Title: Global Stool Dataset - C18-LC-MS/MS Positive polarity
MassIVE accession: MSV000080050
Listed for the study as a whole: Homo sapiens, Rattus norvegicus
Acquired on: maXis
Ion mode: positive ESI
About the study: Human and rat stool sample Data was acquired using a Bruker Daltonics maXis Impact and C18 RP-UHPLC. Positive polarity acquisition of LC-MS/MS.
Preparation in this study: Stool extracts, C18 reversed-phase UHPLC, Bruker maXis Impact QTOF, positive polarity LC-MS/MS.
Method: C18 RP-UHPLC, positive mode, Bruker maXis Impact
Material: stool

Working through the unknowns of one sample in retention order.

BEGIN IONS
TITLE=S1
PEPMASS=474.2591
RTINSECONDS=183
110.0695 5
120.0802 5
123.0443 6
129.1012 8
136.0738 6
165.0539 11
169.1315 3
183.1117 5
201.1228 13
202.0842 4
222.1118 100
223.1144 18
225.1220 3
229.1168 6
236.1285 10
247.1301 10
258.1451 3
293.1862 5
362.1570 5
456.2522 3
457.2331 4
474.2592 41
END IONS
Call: [M+H]+ of C25H35N3O6; a weak lead is Di-dihydrocaffeoyl spermidine, O=C(CCc1ccc(O)c(O)c1)NCCCCNCCCNC(=O)CCc1ccc(O)c(O)c1 or something close to it. This scan alone may not settle the call. (p = 0.54).
Annotated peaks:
  110.0695 C5H8N3+
  120.0802 C8H10N+
  123.0443 C7H7O2+
  129.1012 C6H13N2O+
  136.0738 C8H10NO+
  165.0539 C9H9O3+
  183.1117 C9H15N2O2+
  201.1228 C9H17N2O3+
  202.0842 C12H12NO2+
  222.1118 C12H16NO3+
  229.1168 C10H17N2O4+
  236.1285 C13H18NO3+
  362.1570 C19H24NO6+ loss of C6H12N2
  474.2592 C25H36N3O6+ (precursor)
Structure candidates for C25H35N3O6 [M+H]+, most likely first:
  Di-dihydrocaffeoyl spermidine, O=C(CCc1ccc(O)c(O)c1)NCCCCNCCCNC(=O)CCc1ccc(O)c(O)c1 0.14
  not listed 0.86

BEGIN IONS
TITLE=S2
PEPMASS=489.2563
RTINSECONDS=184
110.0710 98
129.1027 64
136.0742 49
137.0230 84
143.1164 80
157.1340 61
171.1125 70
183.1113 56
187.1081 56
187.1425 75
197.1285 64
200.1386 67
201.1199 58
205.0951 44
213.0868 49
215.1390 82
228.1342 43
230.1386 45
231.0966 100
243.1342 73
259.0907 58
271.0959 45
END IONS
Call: Tentative composition C21H37N4O9+. This scan alone may not settle the call. (p = 0.61).
Annotated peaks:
  110.0710 C5H8N3+
  129.1027 C6H13N2O+
  136.0742 C8H10NO+
  137.0230 C7H5O3+
  143.1164 C7H15N2O+
  157.1340 C8H17N2O+
  171.1125 C8H15N2O2+
  183.1113 C9H15N2O2+
  187.1081 C8H15N2O3+
  187.1425 C9H19N2O2+
  197.1285 C10H17N2O2+
  200.1386 C9H18N3O2+
  205.0951 C11H13N2O2+
  213.0868 C9H13N2O4+
  215.1390 C10H19N2O3+
  228.1342 C10H18N3O3+
  230.1386 C11H20NO4+
  231.0966 C9H15N2O5+
  259.0907 C10H15N2O6+

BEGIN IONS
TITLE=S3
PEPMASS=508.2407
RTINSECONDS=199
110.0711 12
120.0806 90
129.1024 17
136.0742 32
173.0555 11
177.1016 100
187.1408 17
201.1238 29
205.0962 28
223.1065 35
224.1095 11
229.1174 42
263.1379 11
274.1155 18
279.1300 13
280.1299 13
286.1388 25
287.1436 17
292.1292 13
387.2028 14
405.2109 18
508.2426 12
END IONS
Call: Tentative composition C23H34N5O8+. (p = 0.56).
Annotated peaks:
  110.0711 C5H8N3+
  120.0806 C8H10N+
  129.1024 C6H13N2O+
  136.0742 C8H10NO+
  173.0555 C6H9N2O4+
  177.1016 C10H13N2O+
  201.1238 C9H17N2O3+
  205.0962 C11H13N2O2+
  223.1065 C11H15N2O3+
  229.1174 C10H17N2O4+
  263.1379 C14H19N2O3+
  286.1388 C12H20N3O5+
  292.1292 C14H18N3O4+
  405.2109 C20H29N4O5+ loss of C3H5NO3
  508.2426 C23H34N5O8+ (precursor)
Structure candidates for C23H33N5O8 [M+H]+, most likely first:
  CC(C)CC(NC(=O)C(Cc1ccccc1)NC(=O)CNC(=O)CNC(=O)C(N)CC(=O)O)C(=O)O 0.09
  CC(C)C(N)C(=O)NC(CCC(=O)O)C(=O)NCC(=O)NC(Cc1ccccc1)C(=O)NCC(=O)O (in silico) 0.05
  CC(NC(=O)OC(C)(C)C)C(=O)NCC(=O)NCC(=O)NC(Cc1ccccc1)C(=O)NCC(=O)O 0.04
  not listed 0.82

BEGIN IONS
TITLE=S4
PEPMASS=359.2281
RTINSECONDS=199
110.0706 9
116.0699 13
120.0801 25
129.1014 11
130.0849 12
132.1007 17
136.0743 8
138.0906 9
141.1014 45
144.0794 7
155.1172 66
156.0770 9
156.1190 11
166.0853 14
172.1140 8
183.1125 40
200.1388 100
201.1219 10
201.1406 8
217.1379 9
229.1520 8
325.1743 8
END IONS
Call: [M+H]+ of C16H30N4O5; a weak lead is Asn-Ile-Leu, CCC(C)C(NC(=O)C(N)CC(N)=O)C(=O)NC(CC(C)C)C(=O)O or something close to it. Likely class: Polypeptides. (p = 0.51).
Annotated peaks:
  110.0706 C5H8N3+
  116.0699 C5H10NO2+
  120.0801 C8H10N+
  129.1014 C6H13N2O+
  130.0849 C6H12NO2+
  132.1007 C6H14NO2+
  136.0743 C8H10NO+
  138.0906 C8H12NO+
  141.1014 C7H13N2O+
  144.0794 C10H10N+
  155.1172 C8H15N2O+
  156.0770 C6H10N3O2+
  166.0853 C9H12NO2+ loss of C7H19N3O3
  183.1125 C9H15N2O2+ loss of C7H16N2O3
  200.1388 C9H18N3O2+ loss of C7H13NO3
  201.1219 C9H17N2O3+ loss of C7H14N2O2
  229.1520 C11H21N2O3+ loss of C5H10N2O2

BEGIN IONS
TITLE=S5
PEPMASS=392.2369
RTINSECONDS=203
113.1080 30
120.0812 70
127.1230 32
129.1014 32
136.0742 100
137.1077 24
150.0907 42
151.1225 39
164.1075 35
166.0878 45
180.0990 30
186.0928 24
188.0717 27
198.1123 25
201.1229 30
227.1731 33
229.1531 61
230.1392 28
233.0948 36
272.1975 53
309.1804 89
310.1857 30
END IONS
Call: Tentative composition C17H34N3O7+. Another ion of the same compound would help confirm this. (p = 0.54).
Annotated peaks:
  113.1080 C6H13N2+
  120.0812 C8H10N+
  127.1230 C7H15N2+
  129.1014 C6H13N2O+
  136.0742 C8H10NO+
  137.1077 C8H13N2+
  150.0907 C9H12NO+
  151.1225 C9H15N2+
  164.1075 C10H14NO+
  186.0928 C12H12NO+
  188.0717 C11H10NO2+
  198.1123 C10H16NO3+ loss of C7H18N2O4
  201.1229 C9H17N2O3+ loss of C8H17NO4
  227.1731 C12H23N2O2+ loss of C5H11NO5
  229.1531 C11H21N2O3+ loss of C6H13NO4
  230.1392 C11H20NO4+ loss of C6H14N2O3
  272.1975 C13H26N3O3+ loss of C4H8O4
  309.1804 C16H25N2O4+ loss of CH9NO3

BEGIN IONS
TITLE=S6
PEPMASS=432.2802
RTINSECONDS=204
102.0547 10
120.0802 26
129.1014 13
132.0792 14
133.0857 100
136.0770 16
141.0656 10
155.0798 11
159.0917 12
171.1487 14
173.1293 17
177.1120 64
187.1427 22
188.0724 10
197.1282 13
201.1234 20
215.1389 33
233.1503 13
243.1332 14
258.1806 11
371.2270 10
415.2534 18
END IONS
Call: Ion formula C18H42NO10+; adduct and structure open. Likely class: Organooxygen compounds. This scan alone may not settle the call. (p = 0.98).
Annotated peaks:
  133.0857 C6H13O3+
  177.1120 C8H17O4+
  233.1503 C15H21O2+ loss of C3H21NO8
  371.2270 C16H35O9+ loss of C2H7NO
  415.2534 C18H39O10+ loss of NH3

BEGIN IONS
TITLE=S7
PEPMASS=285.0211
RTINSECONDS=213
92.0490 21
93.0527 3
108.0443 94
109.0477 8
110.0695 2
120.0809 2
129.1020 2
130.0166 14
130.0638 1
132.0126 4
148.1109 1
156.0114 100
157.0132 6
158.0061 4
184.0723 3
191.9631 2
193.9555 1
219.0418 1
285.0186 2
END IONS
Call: [M+H]+ of C10H9ClN4O2S, probably Sulfachloropyridazine, Nc1ccc(S(=O)(=O)Nc2ccc(Cl)nn2)cc1. Likely class: Benzene and substituted derivatives. (p = 0.80).
Annotated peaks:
  92.0490 C6H6N+ from *c1ccc(N)cc1
  108.0443 C6H6NO+ loss of C4H4ClN3OS
  130.0166 C4H5ClN3+ from *Nc1ccc(Cl)nn1
  132.0126 C4H6NO2S+ loss of C6H4ClN3
  156.0114 C6H6NO2S+ from *S(=O)(=O)c1ccc(N)cc1
  285.0186 C10H10ClN4O2S+ (precursor)
Structure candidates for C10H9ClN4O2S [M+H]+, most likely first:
  Sulfachloropyridazine, Nc1ccc(S(=O)(=O)Nc2ccc(Cl)nn2)cc1 0.80
  Sulfaclozine, Nc1ccc(S(=O)(=O)Nc2cncc(Cl)n2)cc1 0.06
  not listed 0.14

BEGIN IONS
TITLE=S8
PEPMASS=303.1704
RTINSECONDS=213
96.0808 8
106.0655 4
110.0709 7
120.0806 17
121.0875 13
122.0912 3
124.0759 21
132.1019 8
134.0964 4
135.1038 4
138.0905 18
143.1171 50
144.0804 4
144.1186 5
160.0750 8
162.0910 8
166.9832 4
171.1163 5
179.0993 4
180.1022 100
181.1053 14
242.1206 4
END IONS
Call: Tentative composition C17H23N2O3+. This scan alone may not settle the call. (p = 0.74).
Annotated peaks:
  96.0808 C6H10N+
  120.0806 C8H10N+ loss of C9H13NO3
  124.0759 C7H10NO+ loss of C10H13NO2
  132.1019 C6H14NO2+ loss of C11H9NO
  134.0964 C9H12N+ loss of C8H11NO3
  138.0905 C8H12NO+ loss of C9H11NO2
  143.1171 C7H15N2O+ loss of C10H8O2
  160.0750 C10H10NO+ loss of C7H13NO2
  162.0910 C10H12NO+ loss of C7H11NO2
  171.1163 C13H15+ loss of C4H8N2O3
  180.1022 C10H14NO2+ loss of C7H9NO

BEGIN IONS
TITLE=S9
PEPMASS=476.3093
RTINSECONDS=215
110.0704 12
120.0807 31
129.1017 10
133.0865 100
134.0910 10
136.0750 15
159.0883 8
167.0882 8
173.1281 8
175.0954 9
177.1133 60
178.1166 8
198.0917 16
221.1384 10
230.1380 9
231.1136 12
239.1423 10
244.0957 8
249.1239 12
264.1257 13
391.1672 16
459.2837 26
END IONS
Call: Tentative composition C20H46NO11+. This scan alone may not settle the call. (p = 0.71).
Annotated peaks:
  133.0865 C6H13O3+
  175.0954 C8H15O4+
  177.1133 C8H17O4+
  198.0917 C13H12NO+
  221.1384 C10H21O5+
  230.1380 C11H20NO4+
  231.1136 C18H15+
  239.1423 C17H19O+
  249.1239 C18H17O+
  459.2837 C20H43O11+ loss of NH3

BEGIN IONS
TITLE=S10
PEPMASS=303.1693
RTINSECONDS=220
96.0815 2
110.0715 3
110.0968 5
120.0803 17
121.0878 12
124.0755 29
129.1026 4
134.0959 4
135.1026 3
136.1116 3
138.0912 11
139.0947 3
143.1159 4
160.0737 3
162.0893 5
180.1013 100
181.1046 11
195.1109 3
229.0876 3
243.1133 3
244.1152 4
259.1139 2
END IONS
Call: C17H23N2O3+; most likely C17H22N2O3 as [M+H]+. No structure assigned. This scan alone may not settle the call. (p = 0.72).
Annotated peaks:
  110.0968 C7H12N+ loss of C10H11NO3
  120.0803 C8H10N+ loss of C9H13NO3
  124.0755 C7H10NO+ loss of C10H13NO2
  138.0912 C8H12NO+ loss of C9H11NO2
  143.1159 C7H15N2O+ loss of C10H8O2
  162.0893 C10H12NO+ loss of C7H11NO2
  180.1013 C10H14NO2+ loss of C7H9NO

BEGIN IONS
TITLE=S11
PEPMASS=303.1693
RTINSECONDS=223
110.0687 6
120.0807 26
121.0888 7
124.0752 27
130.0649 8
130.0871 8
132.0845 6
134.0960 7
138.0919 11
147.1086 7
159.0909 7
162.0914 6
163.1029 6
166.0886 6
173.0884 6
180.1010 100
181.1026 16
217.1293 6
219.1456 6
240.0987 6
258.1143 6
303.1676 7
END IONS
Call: Tentative composition C17H23N2O3+. This scan alone may not settle the call. (p = 0.66).
Annotated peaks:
  120.0807 C8H10N+ loss of C9H13NO3
  124.0752 C7H10NO+ loss of C10H13NO2
  130.0649 C9H8N+ loss of C8H15NO3
  130.0871 C6H12NO2+ loss of C11H11NO
  134.0960 C9H12N+ loss of C8H11NO3
  138.0919 C8H12NO+ loss of C9H11NO2
  159.0909 C10H11N2+ loss of C7H12O3
  162.0914 C10H12NO+ loss of C7H11NO2
  180.1010 C10H14NO2+ loss of C7H9NO
  240.0987 C15H14NO2+ loss of C2H9NO
  258.1143 C15H16NO3+ loss of C2H7N
  303.1676 C17H23N2O3+ (precursor)

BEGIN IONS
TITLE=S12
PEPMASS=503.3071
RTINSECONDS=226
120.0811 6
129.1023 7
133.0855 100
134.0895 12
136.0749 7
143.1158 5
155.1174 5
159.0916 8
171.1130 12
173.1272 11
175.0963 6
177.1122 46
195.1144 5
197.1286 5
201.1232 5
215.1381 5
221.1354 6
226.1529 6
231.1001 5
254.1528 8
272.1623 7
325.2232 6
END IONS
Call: [M+H]+ of C22H46O12, probably undecaethylene glycol, OCCOCCOCCOCCOCCOCCOCCOCCOCCOCCOCCO. Likely class: Organooxygen compounds. (p = 0.81).
Annotated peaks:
  133.0855 C6H13O3+ from *CCOCCOCCO
  175.0963 C8H15O4+
  177.1122 C8H17O4+ from *CCOCCOCCOCCO
  195.1144 C15H15+
  221.1354 C10H21O5+ from *CCOCCOCCOCCOCCO
  231.1001 C14H15O3+
  325.2232 C15H33O7+ loss of C7H14O5
Structure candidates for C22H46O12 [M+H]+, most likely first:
  undecaethylene glycol, OCCOCCOCCOCCOCCOCCOCCOCCOCCOCCOCCO 0.81
  not listed 0.19

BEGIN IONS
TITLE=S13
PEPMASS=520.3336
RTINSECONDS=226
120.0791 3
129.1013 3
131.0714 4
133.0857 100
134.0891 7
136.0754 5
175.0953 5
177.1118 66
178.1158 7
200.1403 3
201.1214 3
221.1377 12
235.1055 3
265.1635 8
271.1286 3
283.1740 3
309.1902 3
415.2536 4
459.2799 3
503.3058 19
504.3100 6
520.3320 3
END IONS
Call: [M+NH4]+ of C22H46O12, probably undecaethylene glycol, OCCOCCOCCOCCOCCOCCOCCOCCOCCOCCOCCO. This scan alone may not settle the call. (p = 0.70).
Annotated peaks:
  131.0714 C6H11O3+
  133.0857 C6H13O3+ from *CCOCCOCCO
  175.0953 C8H15O4+
  177.1118 C8H17O4+ from *CCOCCOCCOCCO
  221.1377 C10H21O5+ from *CCOCCOCCOCCOCCO
  265.1635 C12H25O6+ from *CCOCCOCCOCCOCCOCCO
  503.3058 C22H47O12+ loss of NH3
  520.3320 C22H50NO12+ (precursor)
Structure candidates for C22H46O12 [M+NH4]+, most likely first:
  undecaethylene glycol, OCCOCCOCCOCCOCCOCCOCCOCCOCCOCCOCCO 0.70
  CCOC(O)COCCOCCOCCOCCOCCOCCOCCOCCOCCO 0.03
  not listed 0.27

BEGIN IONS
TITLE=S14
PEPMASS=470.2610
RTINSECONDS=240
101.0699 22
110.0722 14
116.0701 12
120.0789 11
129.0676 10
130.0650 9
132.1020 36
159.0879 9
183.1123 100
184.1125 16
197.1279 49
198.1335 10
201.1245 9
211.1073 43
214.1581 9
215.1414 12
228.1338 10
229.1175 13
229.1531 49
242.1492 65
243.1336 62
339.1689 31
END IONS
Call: C21H36N5O7+; most likely C21H35N5O7 as [M+H]+. No structure assigned. (p = 0.84).
Annotated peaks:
  101.0699 C4H9N2O+
  116.0701 C5H10NO2+
  120.0789 C8H10N+
  129.0676 C10H9+
  130.0650 C9H8N+
  132.1020 C6H14NO2+
  159.0879 C5H11N4O2+
  183.1123 C9H15N2O2+
  184.1125 C13H14N+
  197.1279 C10H17N2O2+
  211.1073 C10H15N2O3+
  214.1581 C15H20N+
  215.1414 C15H19O+
  228.1338 C10H18N3O3+
  229.1175 C10H17N2O4+
  229.1531 C11H21N2O3+
  242.1492 C11H20N3O3+
  243.1336 C11H19N2O4+
Structure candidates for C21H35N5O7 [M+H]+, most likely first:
  CC(C)CC(NC(=O)C(CCC(N)=O)NC(=O)C(NC(=O)C1CCC(=O)N1)C(C)C)C(=O)O (in silico) 0.08
  CCC(C)C(NC(=O)C(CCC(N)=O)NC(=O)C(NC(=O)C1CCC(=O)N1)C(C)C)C(=O)O (in silico) 0.07
  not listed 0.85

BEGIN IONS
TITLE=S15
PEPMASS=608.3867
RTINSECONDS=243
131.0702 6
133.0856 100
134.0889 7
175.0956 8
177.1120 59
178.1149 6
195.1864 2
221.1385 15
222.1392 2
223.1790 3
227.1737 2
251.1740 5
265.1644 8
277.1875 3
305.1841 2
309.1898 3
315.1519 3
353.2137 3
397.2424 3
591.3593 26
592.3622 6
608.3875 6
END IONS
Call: [M+NH4]+ of C26H54O14, probably HO-PEG13-OH, OCCOCCOCCOCCOCCOCCOCCOCCOCCOCCOCCOCCOCCO. Likely class: Organooxygen compounds. (p = 0.74).
Annotated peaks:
  131.0702 C6H11O3+
  133.0856 C6H13O3+ from *CCOCCOCCO
  175.0956 C8H15O4+
  177.1120 C8H17O4+ from *CCOCCOCCOCCO
  221.1385 C10H21O5+ from *CCOCCOCCOCCOCCO
  265.1644 C12H25O6+ from *CCOCCOCCOCCOCCOCCO
  591.3593 C26H55O14+ loss of NH3
  608.3875 C26H58NO14+ (precursor)
Structure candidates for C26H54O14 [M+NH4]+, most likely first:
  HO-PEG13-OH, OCCOCCOCCOCCOCCOCCOCCOCCOCCOCCOCCOCCOCCO 0.74
  not listed 0.26

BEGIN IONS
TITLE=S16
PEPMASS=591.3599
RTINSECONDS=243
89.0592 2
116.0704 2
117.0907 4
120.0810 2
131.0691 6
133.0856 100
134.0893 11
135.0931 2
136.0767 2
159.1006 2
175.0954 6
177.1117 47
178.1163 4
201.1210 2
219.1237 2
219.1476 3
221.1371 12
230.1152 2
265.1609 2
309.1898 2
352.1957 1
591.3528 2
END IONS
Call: [M+H]+ of C26H54O14; best candidate, uncertain: HO-PEG13-OH, OCCOCCOCCOCCOCCOCCOCCOCCOCCOCCOCCOCCOCCO. Likely class: Organooxygen compounds. (p = 0.60).
Annotated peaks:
  117.0907 C6H13O2+
  131.0691 C6H11O3+
  133.0856 C6H13O3+
  175.0954 C8H15O4+
  177.1117 C8H17O4+
  221.1371 C10H21O5+
  591.3528 C26H55O14+ (precursor)
Structure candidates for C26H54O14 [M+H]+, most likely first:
  HO-PEG13-OH, OCCOCCOCCOCCOCCOCCOCCOCCOCCOCCOCCOCCOCCO 0.60
  not listed 0.40

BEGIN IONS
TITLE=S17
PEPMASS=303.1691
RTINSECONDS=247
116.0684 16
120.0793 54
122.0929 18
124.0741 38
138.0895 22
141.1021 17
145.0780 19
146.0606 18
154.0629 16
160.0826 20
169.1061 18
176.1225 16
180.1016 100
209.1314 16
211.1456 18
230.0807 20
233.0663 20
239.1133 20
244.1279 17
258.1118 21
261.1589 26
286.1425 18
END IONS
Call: C17H23N2O3+; most likely C17H22N2O3 as [M+H]+. No structure assigned. This scan alone may not settle the call. (p = 0.72).
Annotated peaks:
  116.0684 C5H10NO2+ loss of C12H13NO
  120.0793 C8H10N+ loss of C9H13NO3
  124.0741 C7H10NO+ loss of C10H13NO2
  138.0895 C8H12NO+ loss of C9H11NO2
  141.1021 C7H13N2O+ loss of C10H10O2
  146.0606 C9H8NO+ loss of C8H15NO2
  154.0629 C11H8N+ loss of C6H15NO3
  180.1016 C10H14NO2+ loss of C7H9NO
  209.1314 C16H17+ loss of CH6N2O3
  230.0807 C13H12NO3+ loss of C4H11N
  258.1118 C15H16NO3+ loss of C2H7N
  261.1589 C15H21N2O2+ loss of C2H2O
  286.1425 C17H20NO3+ loss of NH3

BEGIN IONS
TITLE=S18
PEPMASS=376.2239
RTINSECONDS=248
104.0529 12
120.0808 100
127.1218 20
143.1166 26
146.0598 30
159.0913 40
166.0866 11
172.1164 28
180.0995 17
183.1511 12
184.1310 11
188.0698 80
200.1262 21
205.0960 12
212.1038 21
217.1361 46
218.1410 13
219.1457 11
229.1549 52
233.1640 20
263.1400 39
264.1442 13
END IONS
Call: C20H30N3O4+; most likely C20H29N3O4 as [M+H]+. No structure assigned. This scan alone may not settle the call. (p = 0.73).
Annotated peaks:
  120.0808 C8H10N+
  127.1218 C7H15N2+
  143.1166 C7H15N2O+
  146.0598 C9H8NO+
  159.0913 C10H11N2+
  166.0866 C9H12NO2+
  180.0995 C10H14NO2+ loss of C10H16N2O2
  184.1310 C10H18NO2+ loss of C10H12N2O2
  188.0698 C11H10NO2+ loss of C9H20N2O2
  200.1262 C10H18NO3+ loss of C10H12N2O
  205.0960 C11H13N2O2+ loss of C9H17NO2
  229.1549 C11H21N2O3+ loss of C9H9NO
  233.1640 C14H21N2O+ loss of C6H9NO3
Structure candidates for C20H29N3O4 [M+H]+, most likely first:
  Phe-Pro-Ile, CCC(C)C(NC(=O)C1CCCN1C(=O)C(N)Cc1ccccc1)C(=O)O 0.16
  CC(C)C(NC(=O)C1CCN(C(=O)C(N)Cc2ccccc2)CC1)C(=O)O 0.08
  not listed 0.76

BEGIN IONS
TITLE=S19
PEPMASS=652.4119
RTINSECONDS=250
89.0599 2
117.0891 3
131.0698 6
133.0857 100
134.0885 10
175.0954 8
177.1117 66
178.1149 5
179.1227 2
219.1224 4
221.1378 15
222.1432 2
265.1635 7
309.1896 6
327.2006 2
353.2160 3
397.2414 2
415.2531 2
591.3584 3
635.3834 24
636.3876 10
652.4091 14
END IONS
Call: [M+NH4]+ of C28H58O15, probably HO-PEG14-OH, OCCOCCOCCOCCOCCOCCOCCOCCOCCOCCOCCOCCOCCOCCO. Likely class: Organooxygen compounds. (p = 0.84).
Annotated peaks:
  131.0698 C6H11O3+
  133.0857 C6H13O3+ from *CCOCCOCCO
  175.0954 C8H15O4+
  177.1117 C8H17O4+ from *CCOCCOCCOCCO
  219.1224 C10H19O5+
  221.1378 C10H21O5+ from *CCOCCOCCOCCOCCO
  265.1635 C12H25O6+ from *CCOCCOCCOCCOCCOCCO
  309.1896 C14H29O7+ from *CCOCCOCCOCCOCCOCCOCCO
  635.3834 C28H59O15+ loss of NH3
  652.4091 C28H62NO15+ (precursor)
Structure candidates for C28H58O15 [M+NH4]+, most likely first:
  HO-PEG14-OH, OCCOCCOCCOCCOCCOCCOCCOCCOCCOCCOCCOCCOCCOCCO 0.84
  not listed 0.16

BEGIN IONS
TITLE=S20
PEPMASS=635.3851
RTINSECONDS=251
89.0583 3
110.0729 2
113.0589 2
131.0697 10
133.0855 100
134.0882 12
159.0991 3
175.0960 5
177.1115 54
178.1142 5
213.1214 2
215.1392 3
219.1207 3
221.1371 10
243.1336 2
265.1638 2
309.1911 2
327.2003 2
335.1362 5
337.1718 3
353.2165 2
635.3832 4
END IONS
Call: [M+H]+ of C28H58O15; best candidate, uncertain: HO-PEG14-OH, OCCOCCOCCOCCOCCOCCOCCOCCOCCOCCOCCOCCOCCOCCO. Likely class: Organooxygen compounds. (p = 0.57).
Annotated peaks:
  131.0697 C6H11O3+
  133.0855 C6H13O3+
  175.0960 C8H15O4+
  177.1115 C8H17O4+
  221.1371 C10H21O5+
  335.1362 C14H23O9+
  635.3832 C28H59O15+ (precursor)
Structure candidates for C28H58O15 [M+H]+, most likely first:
  HO-PEG14-OH, OCCOCCOCCOCCOCCOCCOCCOCCOCCOCCOCCOCCOCCOCCO 0.57
  not listed 0.43

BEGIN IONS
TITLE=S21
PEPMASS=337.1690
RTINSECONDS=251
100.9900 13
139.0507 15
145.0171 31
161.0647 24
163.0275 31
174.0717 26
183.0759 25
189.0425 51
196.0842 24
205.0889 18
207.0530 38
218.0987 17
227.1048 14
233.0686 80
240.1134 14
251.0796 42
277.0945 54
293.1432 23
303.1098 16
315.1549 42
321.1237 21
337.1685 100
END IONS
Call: Reads as calcium adduct ion (CaC17H29O4+). (p = 0.60)

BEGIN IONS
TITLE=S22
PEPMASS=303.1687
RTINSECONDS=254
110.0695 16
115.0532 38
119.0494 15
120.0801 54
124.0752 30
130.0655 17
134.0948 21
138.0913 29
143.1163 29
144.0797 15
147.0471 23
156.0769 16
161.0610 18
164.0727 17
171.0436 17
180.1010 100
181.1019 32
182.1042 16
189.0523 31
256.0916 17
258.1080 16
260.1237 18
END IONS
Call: C17H23N2O3+; most likely C17H22N2O3 as [M+H]+. No structure assigned. This scan alone may not settle the call. (p = 0.73).
Annotated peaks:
  115.0532 C9H7+ loss of C8H16N2O3
  119.0494 C8H7O+ loss of C9H16N2O2
  120.0801 C8H10N+ loss of C9H13NO3
  124.0752 C7H10NO+ loss of C10H13NO2
  130.0655 C9H8N+ loss of C8H15NO3
  134.0948 C9H12N+ loss of C8H11NO3
  138.0913 C8H12NO+ loss of C9H11NO2
  143.1163 C7H15N2O+ loss of C10H8O2
  144.0797 C10H10N+ loss of C7H13NO3
  161.0610 C10H9O2+ loss of C7H14N2O
  171.0436 C11H7O2+ loss of C6H16N2O
  180.1010 C10H14NO2+ loss of C7H9NO
  189.0523 C11H9O3+ loss of C6H14N2
